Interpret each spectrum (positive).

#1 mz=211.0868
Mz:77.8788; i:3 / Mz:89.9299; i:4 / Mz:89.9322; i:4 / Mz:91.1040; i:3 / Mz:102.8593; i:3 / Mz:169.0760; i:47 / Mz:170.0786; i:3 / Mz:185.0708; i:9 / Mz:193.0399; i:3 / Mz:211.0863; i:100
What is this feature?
Tentatively 1-acetyl beta carboline, CC(=O)c1nccc2c1[nH]c1ccccc12 or a related isomer (C13H10N2O, [M+H]+). A better scan would help confirm this. Observed at 14.8 min.
Chance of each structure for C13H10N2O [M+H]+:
  1-acetyl beta carboline, CC(=O)c1nccc2c1[nH]c1ccccc12 (49%)
  1-(1H-perimidin-2-yl)ethanone, CC(=O)C1=Nc2cccc3cccc(c23)N1 (10%)
  1-(9H-pyrido[3,4-b]indol-4-yl)ethanone, CC(=O)c1cncc2[nH]c3ccccc3c12 (3%)
  other (38%)
Peaks:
  211.0863: precursor
  185.0708: C11H9N2O+ (C2H2 lost)
  169.0760: C11H9N2+ (C2H2O lost)

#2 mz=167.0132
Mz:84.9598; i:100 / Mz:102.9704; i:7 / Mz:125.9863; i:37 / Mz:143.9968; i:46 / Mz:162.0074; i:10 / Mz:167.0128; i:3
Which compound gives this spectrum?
Likely inorganic or metal-containing ion. Observed at 14.3 min.

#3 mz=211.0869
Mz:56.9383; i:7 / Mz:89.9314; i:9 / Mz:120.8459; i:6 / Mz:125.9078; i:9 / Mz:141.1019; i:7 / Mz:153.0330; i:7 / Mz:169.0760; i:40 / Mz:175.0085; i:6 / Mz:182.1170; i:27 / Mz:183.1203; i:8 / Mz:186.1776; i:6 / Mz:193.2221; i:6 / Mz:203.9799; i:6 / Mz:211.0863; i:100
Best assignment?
Best ion formula, uncertain: C13H11N2O+. A better scan would help confirm this. Observed at 14.7 min.

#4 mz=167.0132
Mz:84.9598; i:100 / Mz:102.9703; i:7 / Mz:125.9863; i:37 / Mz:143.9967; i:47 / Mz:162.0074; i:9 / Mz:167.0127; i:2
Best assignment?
Likely inorganic or metal-containing ion. Observed at 14.3 min.

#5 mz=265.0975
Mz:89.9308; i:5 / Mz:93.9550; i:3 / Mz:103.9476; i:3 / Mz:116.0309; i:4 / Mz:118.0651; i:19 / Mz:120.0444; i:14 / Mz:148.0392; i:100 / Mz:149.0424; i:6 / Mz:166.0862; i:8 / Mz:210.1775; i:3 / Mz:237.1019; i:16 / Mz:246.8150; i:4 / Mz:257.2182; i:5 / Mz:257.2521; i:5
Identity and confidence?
Best ion formula, uncertain: C16H13N2O2+. A better scan would help confirm this. Observed at 14.7 min.
Chance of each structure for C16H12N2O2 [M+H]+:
  2-(2-phenylaziridin-1-yl)isoindole-1,3-dione, O=C1c2ccccc2C(=O)N1N1CC1c1ccccc1 (9%)
  Cc1ccc(-c2nc3cc4nc(C)oc4cc3o2)cc1 (3%)
  other (88%)
Peaks:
  237.1019: C15H13N2O+ (CO lost)
  148.0392: C8H6NO2+
  120.0444: C7H6NO+
  118.0651: C8H8N+

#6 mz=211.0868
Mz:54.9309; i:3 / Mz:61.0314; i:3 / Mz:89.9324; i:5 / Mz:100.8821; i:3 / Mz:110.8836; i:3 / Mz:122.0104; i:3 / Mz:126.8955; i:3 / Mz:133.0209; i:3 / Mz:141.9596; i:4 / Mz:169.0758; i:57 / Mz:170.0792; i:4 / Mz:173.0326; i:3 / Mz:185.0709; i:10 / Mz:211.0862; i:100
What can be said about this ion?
Tentatively 1-acetyl beta carboline, CC(=O)c1nccc2c1[nH]c1ccccc12 (C13H10N2O, [M+H]+). A better scan would help confirm this. Observed at 14.9 min.
Chance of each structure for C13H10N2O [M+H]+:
  1-acetyl beta carboline, CC(=O)c1nccc2c1[nH]c1ccccc12 (51%)
  1-(1H-perimidin-2-yl)ethanone, CC(=O)C1=Nc2cccc3cccc(c23)N1 (10%)
  1-(9H-pyrido[3,4-b]indol-4-yl)ethanone, CC(=O)c1cncc2[nH]c3ccccc3c12 (3%)
  other (36%)
Peaks:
  211.0862: precursor
  185.0709: C11H9N2O+ (C2H2 lost)
  169.0758: C11H9N2+ (C2H2O lost)

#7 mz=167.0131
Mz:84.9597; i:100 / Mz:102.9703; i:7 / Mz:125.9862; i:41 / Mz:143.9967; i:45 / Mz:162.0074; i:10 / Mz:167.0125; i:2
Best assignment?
Likely inorganic or metal-containing ion. Observed at 14.1 min.

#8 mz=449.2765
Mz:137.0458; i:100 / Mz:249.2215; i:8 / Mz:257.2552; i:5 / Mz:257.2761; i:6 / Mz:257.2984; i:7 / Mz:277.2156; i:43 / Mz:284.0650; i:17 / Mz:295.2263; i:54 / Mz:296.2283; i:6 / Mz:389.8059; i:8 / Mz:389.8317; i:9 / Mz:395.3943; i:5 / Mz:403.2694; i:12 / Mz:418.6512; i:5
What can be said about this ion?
Tentative formulas, best first: C23H37N4O5+ (score 0.08, explains 43%). Precursor loses CH2O2 to 403.2694. Low-mass fragments fit 137.0458 C5H5N4O+. Observed at 14.8 min.

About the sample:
Organism listed for the study: Actinobacteria
Study: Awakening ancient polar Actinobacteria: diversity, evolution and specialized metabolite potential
